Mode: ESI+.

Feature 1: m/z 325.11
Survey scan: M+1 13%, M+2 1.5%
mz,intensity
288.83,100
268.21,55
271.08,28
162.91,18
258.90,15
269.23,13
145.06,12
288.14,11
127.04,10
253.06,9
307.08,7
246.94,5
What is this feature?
Ion formula probably C12H21O10+. The call may need more than this one scan. Retention 6.5 min. CE 35.

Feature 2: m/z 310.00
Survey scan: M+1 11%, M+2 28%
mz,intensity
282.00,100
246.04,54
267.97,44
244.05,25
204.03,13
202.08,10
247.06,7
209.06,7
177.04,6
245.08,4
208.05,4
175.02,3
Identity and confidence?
Reads as inorganic or metal-containing ion. This scan alone may not settle the call. Retention 6.0 min. CE 35.

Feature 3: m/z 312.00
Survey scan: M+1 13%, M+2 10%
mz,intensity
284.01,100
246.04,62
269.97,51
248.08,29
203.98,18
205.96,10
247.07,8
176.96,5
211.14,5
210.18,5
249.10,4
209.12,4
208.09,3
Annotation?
Reads as inorganic or metal-containing ion. This scan alone may not settle the call. Retention 6.0 min. CE 35.

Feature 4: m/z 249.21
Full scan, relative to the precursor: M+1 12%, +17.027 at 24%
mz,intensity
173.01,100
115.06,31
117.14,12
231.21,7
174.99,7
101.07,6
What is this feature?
Ion formula probably C13H29O4+. The call may need more than this one scan. Retention 6.9 min. CE 35.

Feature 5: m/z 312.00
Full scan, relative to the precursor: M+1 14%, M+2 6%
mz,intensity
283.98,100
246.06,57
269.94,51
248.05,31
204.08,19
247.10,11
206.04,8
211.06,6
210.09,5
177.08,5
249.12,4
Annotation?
Reads as inorganic or metal-containing ion. This scan alone may not settle the call. Retention 6.0 min. CE 35.

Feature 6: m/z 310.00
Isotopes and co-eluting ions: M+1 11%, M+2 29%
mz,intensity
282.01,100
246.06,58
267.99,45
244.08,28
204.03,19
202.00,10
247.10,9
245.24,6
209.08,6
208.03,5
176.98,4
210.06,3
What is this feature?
Reads as inorganic or metal-containing ion. This scan alone may not settle the call. Retention 6.1 min. CE 35.

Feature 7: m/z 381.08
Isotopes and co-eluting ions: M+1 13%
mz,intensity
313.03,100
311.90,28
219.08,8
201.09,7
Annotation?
Reads as inorganic or metal-containing ion. This scan alone may not settle the call. Retention 6.5 min. CE 35.

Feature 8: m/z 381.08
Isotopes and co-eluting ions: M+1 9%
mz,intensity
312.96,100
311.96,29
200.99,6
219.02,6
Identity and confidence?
Reads as inorganic or metal-containing ion. This scan alone may not settle the call. Retention 6.7 min. CE 35.

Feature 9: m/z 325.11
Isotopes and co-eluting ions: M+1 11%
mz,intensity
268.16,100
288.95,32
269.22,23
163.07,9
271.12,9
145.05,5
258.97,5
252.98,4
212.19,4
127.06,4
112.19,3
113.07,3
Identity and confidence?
Ion formula probably C12H21O10+. The call may need more than this one scan. Retention 6.7 min. CE 35.

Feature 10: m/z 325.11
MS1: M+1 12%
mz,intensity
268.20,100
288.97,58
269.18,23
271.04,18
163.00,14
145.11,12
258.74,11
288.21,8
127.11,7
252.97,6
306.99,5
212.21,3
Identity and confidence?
Ion formula probably C12H21O10+. The call may need more than this one scan. Retention 6.7 min. CE 35.

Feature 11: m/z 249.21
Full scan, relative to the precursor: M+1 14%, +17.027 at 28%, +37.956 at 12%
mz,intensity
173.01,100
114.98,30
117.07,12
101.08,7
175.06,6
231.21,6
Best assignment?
Ion formula probably C13H29O4+. The call may need more than this one scan. Retention 6.9 min. CE 35.

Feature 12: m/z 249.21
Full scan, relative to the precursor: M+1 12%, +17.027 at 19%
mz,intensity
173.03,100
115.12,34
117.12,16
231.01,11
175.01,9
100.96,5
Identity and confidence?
Ion formula probably C13H29O4+. The call may need more than this one scan. Retention 6.8 min. CE 35.

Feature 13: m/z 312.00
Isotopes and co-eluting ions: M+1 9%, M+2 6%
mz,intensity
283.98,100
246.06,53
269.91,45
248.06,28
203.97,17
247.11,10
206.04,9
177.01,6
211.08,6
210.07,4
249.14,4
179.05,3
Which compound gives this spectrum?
Reads as inorganic or metal-containing ion. This scan alone may not settle the call. Retention 5.9 min. CE 35.

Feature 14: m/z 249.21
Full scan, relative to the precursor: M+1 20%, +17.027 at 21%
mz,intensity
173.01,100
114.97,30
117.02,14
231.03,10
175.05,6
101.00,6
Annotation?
Ion formula probably C13H29O4+. The call may need more than this one scan. Retention 6.8 min. CE 35.

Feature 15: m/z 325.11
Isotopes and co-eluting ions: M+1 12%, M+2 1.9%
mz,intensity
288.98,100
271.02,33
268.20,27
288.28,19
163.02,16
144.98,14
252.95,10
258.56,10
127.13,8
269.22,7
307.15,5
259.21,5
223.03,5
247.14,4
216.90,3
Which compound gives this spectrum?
Ion formula probably C12H21O10+. The call may need more than this one scan. Retention 6.5 min. CE 35.

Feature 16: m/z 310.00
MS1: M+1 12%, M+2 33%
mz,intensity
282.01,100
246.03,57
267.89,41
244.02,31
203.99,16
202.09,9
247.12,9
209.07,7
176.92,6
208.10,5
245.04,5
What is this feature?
Reads as inorganic or metal-containing ion. This scan alone may not settle the call. Retention 6.1 min. CE 35.

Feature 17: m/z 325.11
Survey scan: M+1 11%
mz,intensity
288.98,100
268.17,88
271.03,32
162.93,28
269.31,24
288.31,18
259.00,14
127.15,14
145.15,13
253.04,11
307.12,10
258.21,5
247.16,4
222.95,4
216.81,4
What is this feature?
Ion formula probably C12H21O10+. The call may need more than this one scan. Retention 6.6 min. CE 35.

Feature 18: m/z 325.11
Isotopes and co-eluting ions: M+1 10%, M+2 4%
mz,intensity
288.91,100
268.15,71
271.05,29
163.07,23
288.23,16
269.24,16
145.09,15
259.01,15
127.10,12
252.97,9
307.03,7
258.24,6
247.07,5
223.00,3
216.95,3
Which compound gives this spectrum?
Ion formula probably C12H21O10+. The call may need more than this one scan. Retention 6.5 min. CE 35.

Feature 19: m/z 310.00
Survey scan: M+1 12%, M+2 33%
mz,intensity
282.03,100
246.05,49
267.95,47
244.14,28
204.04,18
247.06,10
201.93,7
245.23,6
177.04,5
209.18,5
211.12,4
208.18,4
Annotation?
Reads as inorganic or metal-containing ion. This scan alone may not settle the call. Retention 6.0 min. CE 35.

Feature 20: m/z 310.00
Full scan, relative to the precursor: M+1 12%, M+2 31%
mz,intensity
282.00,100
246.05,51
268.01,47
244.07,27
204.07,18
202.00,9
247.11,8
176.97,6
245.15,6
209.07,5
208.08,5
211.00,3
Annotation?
Reads as inorganic or metal-containing ion. This scan alone may not settle the call. Retention 6.1 min. CE 35.

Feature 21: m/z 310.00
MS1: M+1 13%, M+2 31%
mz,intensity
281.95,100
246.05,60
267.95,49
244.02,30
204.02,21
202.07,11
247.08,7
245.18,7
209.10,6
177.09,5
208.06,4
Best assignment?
Reads as inorganic or metal-containing ion. This scan alone may not settle the call. Retention 6.0 min. CE 35.

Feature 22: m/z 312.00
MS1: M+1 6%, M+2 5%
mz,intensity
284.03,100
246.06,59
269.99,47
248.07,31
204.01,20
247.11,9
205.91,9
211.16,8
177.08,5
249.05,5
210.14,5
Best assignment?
Reads as inorganic or metal-containing ion. This scan alone may not settle the call. Retention 6.0 min. CE 35.

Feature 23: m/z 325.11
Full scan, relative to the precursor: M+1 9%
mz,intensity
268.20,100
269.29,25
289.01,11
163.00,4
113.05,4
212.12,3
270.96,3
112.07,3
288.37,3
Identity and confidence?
Ion formula probably C12H21O10+. The call may need more than this one scan. Retention 6.7 min. CE 35.

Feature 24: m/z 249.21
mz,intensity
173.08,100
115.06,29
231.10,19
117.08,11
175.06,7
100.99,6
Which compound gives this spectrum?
Ion formula probably C13H29O4+. The call may need more than this one scan. Retention 6.4 min. CE 35.

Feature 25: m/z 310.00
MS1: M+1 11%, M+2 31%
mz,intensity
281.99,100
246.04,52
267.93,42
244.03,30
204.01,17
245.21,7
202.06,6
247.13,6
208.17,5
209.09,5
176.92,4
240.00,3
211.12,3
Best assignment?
Reads as inorganic or metal-containing ion. This scan alone may not settle the call. Retention 6.1 min. CE 35.

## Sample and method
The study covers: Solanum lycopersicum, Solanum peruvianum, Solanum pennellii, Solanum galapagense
MS platform: LTQ-FT (Thermo Fisher Scientific)
Sample: cultivar: Furikoma; tissue: fruit; organism: Solanum lycopersicum
Title: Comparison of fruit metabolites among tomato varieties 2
